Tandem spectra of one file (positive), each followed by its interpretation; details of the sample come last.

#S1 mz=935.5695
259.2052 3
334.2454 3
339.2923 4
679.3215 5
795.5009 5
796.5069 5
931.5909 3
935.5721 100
Ion formula probably C51H84O13P+. A better scan would help confirm this. tR 603 s.

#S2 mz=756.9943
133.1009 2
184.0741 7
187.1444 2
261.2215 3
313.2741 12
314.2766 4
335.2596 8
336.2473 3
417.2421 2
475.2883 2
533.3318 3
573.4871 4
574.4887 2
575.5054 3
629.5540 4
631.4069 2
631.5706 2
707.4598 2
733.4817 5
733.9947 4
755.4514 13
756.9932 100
Unknown. tR 618 s.

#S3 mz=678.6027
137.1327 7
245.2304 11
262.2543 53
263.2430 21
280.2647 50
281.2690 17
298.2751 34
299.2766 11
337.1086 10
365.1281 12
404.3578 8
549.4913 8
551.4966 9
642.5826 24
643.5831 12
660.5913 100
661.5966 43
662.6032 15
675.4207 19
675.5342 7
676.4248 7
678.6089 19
Neutral losses: H2O to 660.5913, 2 H2O to 642.5826. Fragments with one fitting formula: 137.1327 C10H17+. tR 626 s.

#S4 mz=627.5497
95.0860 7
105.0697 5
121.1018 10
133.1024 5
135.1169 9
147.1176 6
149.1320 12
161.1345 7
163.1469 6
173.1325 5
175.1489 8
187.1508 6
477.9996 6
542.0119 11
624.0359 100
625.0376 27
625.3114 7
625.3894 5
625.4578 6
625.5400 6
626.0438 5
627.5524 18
Fragments with one fitting formula: 147.1176 C11H15+, 135.1169 C10H15+, 121.1018 C9H13+, 95.0860 C7H11+. tR 641 s.

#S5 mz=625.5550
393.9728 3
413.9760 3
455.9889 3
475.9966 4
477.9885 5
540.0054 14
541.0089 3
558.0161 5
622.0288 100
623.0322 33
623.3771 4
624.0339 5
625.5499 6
Composition C37H73N2O5+; not identified further. Much of the strong signal is not assigned to this ion. tR 691 s.

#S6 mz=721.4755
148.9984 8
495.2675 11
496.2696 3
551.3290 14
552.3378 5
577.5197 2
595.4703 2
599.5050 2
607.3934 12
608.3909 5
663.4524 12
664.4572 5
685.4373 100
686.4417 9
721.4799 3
Ion formula probably C39H71NaO8P+. Much of the strong signal is not assigned to this ion. tR 709 s.

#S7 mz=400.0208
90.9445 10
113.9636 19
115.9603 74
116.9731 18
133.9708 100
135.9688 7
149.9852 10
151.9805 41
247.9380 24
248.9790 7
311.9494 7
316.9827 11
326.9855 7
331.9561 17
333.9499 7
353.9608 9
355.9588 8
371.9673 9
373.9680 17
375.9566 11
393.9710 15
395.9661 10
Reads as inorganic or metal-containing ion. tR 812 s.

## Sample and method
Source given for the study: food metagenome
Instrument: maXis
Preparation in this study: Food samples extracted following Global FoodOmics protocol; analysed by untargeted LC-MS/MS on a maXis qTOF instrument; injection volume and dilution vary.
Study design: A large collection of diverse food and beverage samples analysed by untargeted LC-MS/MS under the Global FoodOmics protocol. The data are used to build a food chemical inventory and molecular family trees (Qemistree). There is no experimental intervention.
Material: borage blue flower
Method: dilution 1x
Study: GFOP - subsets - Qemistree
Tags: food, global foodomics
